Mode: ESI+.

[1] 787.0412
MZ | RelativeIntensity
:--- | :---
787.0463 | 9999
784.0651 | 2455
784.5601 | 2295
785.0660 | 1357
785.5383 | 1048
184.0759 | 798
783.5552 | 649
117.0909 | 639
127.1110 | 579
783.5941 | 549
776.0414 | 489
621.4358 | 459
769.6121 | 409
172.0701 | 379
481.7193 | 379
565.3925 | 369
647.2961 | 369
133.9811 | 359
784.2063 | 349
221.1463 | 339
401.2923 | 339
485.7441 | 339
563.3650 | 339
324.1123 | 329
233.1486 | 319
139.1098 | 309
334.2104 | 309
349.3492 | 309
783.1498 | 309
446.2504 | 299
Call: Low-mass fragments fit 172.0701 C6H10N3O3+, 127.1110 C8H15O+, 117.0909 C6H13O2+. It comes off at 511 s.

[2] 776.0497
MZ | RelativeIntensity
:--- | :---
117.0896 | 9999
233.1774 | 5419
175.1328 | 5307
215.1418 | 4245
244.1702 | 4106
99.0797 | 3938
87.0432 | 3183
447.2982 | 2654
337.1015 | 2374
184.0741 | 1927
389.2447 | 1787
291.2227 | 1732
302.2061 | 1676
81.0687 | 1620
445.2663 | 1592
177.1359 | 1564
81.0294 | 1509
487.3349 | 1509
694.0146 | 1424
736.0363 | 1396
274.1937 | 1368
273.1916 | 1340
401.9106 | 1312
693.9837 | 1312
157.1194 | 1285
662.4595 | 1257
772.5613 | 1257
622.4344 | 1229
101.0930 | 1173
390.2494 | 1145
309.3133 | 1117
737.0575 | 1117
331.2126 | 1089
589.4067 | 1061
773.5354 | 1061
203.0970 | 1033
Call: Low-mass fragments fit 99.0797 C6H11O+, 87.0432 C4H7O2+. It comes off at 512 s.

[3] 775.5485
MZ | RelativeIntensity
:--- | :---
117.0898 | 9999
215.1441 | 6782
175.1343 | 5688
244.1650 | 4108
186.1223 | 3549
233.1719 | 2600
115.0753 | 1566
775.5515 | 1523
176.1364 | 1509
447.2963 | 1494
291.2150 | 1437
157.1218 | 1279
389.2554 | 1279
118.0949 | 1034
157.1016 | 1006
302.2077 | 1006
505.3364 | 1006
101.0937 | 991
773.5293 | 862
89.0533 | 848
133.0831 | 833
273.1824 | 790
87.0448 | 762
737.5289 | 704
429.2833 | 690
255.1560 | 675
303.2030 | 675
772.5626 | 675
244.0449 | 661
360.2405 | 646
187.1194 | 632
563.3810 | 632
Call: Low-mass fragments fit 157.1218 C9H17O2+, 115.0753 C6H11O2+. It comes off at 514 s.

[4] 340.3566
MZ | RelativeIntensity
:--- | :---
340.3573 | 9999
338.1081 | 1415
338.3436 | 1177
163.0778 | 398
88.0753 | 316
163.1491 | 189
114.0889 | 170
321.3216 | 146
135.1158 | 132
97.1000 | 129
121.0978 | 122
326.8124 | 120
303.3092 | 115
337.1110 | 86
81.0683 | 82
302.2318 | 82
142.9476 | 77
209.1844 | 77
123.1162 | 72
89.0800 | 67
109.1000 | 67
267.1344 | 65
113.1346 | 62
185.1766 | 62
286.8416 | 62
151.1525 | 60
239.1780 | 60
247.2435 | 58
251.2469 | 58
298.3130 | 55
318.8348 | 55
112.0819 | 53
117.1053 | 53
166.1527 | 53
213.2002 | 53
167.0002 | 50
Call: Ion formula probably C22H46NO+. A better scan would help confirm this. It comes off at 515 s.

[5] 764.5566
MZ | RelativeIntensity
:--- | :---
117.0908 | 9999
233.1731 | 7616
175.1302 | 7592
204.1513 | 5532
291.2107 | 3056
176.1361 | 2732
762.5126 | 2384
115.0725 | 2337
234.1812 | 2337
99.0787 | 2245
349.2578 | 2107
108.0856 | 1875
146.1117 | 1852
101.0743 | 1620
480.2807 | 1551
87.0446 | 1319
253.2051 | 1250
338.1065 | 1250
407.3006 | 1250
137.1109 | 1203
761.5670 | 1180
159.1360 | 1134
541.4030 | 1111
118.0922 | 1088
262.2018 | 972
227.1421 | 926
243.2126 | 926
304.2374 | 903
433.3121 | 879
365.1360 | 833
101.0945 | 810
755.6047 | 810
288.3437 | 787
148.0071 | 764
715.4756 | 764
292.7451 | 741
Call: Ion formula probably C44H79NO7P+. A better scan would help confirm this. It comes off at 515 s.

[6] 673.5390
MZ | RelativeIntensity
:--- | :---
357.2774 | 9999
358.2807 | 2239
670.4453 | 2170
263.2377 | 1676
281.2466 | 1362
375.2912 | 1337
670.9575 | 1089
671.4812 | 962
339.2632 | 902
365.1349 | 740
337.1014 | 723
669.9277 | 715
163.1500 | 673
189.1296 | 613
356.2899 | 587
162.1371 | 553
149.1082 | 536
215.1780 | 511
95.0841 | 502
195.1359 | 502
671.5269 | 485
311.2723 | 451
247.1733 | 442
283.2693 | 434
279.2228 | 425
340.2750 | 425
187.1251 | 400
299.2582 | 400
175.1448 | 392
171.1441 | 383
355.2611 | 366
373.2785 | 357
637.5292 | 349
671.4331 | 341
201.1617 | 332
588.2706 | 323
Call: Likely CCCCCCCCC=CCCCCCCCC(=O)OC1CCC2(C)C(C1)CC(O)C1C2CC(O)C2(C)C(C(C)CCC(=O)O)CCC12 or a close isomer (C42H72O6, [M+H]+). It comes off at 517 s.
Peaks:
95.0841 C7H11+
195.1359 C12H19O2+
215.1780 C16H23+
281.2466 C18H33O2+
311.2723 C23H35+
357.2774 C24H37O2+

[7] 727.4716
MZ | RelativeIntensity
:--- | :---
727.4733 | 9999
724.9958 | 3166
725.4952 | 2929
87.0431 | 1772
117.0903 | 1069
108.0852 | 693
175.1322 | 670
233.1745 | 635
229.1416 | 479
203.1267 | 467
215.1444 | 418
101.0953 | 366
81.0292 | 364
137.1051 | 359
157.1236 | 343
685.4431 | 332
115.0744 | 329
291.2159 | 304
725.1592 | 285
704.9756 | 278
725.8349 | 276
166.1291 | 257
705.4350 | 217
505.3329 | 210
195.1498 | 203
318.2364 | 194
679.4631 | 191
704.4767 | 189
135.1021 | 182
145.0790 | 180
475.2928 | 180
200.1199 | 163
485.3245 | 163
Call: Low-mass fragments fit 117.0903 C6H13O2+, 115.0744 C6H11O2+, 101.0953 C6H13O+, 87.0431 C4H7O2+. It comes off at 517 s.

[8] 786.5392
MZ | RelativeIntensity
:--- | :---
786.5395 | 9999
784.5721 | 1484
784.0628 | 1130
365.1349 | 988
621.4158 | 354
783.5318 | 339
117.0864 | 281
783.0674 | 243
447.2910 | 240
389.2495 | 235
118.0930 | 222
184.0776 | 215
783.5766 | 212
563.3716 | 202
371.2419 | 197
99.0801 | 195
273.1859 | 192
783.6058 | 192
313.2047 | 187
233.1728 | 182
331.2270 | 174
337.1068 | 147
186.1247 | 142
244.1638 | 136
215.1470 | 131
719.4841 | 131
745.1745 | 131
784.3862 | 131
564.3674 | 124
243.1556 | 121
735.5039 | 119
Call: Ion formula probably C44H78NNaO7P+. Another ion of the same compound would help confirm this. It comes off at 518 s.

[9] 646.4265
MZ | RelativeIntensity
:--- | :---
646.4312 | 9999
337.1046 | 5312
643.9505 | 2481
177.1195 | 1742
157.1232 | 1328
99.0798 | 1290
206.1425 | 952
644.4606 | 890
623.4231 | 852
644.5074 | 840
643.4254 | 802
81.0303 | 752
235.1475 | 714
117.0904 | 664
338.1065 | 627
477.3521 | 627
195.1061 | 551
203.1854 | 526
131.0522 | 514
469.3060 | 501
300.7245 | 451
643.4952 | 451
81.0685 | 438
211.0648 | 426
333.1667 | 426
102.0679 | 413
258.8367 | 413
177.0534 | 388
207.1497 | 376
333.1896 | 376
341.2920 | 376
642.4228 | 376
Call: Low-mass fragments fit 117.0904 C6H13O2+, 99.0798 C6H11O+. It comes off at 519 s.

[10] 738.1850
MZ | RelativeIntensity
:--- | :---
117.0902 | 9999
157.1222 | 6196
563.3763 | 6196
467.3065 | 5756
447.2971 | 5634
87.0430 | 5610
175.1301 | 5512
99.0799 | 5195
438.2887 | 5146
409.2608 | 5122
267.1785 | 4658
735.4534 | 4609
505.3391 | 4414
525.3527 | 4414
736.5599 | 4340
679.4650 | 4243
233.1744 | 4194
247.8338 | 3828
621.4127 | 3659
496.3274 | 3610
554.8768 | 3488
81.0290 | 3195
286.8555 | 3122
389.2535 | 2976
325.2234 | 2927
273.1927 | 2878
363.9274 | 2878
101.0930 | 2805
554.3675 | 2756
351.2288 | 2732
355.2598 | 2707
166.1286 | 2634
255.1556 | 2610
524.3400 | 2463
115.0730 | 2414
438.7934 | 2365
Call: Low-mass fragments fit 117.0902 C6H13O2+, 99.0799 C6H11O+, 87.0430 C4H7O2+. It comes off at 520 s.

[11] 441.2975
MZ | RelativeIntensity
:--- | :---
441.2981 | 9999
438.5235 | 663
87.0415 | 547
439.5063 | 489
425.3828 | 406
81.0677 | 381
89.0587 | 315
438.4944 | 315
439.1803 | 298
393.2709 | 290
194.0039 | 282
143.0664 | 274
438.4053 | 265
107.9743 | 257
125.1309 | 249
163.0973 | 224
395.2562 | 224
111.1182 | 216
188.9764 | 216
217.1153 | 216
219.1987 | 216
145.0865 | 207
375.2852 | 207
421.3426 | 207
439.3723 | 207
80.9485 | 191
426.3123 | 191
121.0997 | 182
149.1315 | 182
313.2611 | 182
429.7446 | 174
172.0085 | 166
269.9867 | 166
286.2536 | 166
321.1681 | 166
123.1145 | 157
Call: Low-mass fragments fit 149.1315 C11H17+, 89.0587 C4H9O2+. It comes off at 521 s.

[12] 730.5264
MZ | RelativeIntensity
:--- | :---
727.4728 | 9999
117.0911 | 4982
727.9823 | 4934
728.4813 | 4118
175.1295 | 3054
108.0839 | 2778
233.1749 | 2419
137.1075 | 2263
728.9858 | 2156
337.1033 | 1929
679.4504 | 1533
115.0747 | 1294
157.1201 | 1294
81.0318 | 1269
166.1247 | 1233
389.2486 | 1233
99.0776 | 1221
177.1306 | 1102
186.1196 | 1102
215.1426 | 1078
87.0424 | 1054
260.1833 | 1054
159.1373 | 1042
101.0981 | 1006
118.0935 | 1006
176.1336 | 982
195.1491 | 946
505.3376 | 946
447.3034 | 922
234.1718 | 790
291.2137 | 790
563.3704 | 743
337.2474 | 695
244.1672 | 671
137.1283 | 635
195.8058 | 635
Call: Low-mass fragments fit 159.1373 C9H19O2+, 115.0747 C6H11O2+. It comes off at 521 s.

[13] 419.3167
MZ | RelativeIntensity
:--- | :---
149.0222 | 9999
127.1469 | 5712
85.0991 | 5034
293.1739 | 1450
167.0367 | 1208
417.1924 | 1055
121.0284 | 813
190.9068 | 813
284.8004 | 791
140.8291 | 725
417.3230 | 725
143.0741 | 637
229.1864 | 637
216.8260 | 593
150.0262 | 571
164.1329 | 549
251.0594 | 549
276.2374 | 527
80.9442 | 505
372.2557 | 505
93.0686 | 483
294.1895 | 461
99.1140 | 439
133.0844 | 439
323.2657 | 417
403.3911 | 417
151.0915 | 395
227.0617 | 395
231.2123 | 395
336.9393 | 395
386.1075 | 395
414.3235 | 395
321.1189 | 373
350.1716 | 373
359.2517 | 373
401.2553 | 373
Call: Likely formula C26H42O4 ([M+H]+, ion C26H43O4+). It comes off at 522 s.
Peaks:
93.0686 C7H9+
121.0284 C7H5O2+
127.1469 C9H19+
149.0222 C8H5O3+
293.1739 C17H25O4+ (loss of C9H18)
Possible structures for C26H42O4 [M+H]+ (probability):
Diisononyl phthalate, CC(C)CCCCCCOC(=O)c1ccccc1C(=O)OCCCCCCC(C)C 0.06
Dinonyl phthalate, CCCCCCCCCOC(=O)c1ccccc1C(=O)OCCCCCCCCC 0.04
Octyl decyl phthalate, CCCCCCCCCCOC(=O)c1ccccc1C(=O)OCCCCCCCC 0.04
Bis(3,5,5-trimethylhexyl) phthalate, CC(CCOC(=O)c1ccccc1C(=O)OCCC(C)CC(C)(C)C)CC(C)(C)C 0.03
other 0.83

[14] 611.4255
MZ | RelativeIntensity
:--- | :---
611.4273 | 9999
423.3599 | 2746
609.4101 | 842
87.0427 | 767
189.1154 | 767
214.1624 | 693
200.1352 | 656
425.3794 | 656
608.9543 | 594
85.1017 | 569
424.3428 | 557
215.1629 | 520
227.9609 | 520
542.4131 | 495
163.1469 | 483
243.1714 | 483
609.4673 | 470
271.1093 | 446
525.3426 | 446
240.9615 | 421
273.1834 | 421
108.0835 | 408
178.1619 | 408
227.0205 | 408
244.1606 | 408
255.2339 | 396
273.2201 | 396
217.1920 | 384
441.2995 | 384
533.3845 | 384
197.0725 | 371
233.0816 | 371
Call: Ion formula probably C36H60NaO6+. A better scan would help confirm this. It comes off at 522 s.

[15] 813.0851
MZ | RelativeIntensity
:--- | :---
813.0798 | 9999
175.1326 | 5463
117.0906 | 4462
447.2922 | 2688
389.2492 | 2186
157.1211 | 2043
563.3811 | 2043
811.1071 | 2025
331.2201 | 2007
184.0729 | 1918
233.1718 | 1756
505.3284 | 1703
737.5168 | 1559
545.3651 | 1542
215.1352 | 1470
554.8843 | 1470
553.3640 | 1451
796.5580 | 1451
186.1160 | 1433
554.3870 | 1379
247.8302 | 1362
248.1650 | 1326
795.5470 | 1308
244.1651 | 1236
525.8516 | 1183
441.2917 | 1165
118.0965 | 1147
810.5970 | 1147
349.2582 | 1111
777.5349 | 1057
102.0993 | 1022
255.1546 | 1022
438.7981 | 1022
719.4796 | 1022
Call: Low-mass fragments fit 157.1211 C9H17O2+, 117.0906 C6H13O2+. It comes off at 524 s.

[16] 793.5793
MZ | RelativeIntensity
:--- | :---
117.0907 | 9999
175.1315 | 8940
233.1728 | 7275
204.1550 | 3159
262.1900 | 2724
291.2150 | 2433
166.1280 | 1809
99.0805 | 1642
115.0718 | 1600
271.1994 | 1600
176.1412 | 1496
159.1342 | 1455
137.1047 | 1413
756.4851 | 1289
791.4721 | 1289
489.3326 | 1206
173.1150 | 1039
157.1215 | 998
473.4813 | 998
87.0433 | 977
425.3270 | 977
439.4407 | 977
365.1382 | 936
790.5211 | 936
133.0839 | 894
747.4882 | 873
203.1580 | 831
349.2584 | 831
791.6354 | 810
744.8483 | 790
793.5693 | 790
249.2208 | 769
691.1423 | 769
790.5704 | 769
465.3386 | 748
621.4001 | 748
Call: Low-mass fragments fit 157.1215 C9H17O2+, 117.0907 C6H13O2+, 99.0805 C6H11O+, 87.0433 C4H7O2+. It comes off at 526 s.

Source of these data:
Source: Homo sapiens
Instrument: maXis
Preparation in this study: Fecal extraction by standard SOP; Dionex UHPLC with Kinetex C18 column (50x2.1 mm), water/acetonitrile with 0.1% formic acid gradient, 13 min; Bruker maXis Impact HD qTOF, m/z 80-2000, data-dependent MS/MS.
Sample metadata: material: feces
Data set: Danone fermentation study
Tags: fecal, fermentation, fermented foods
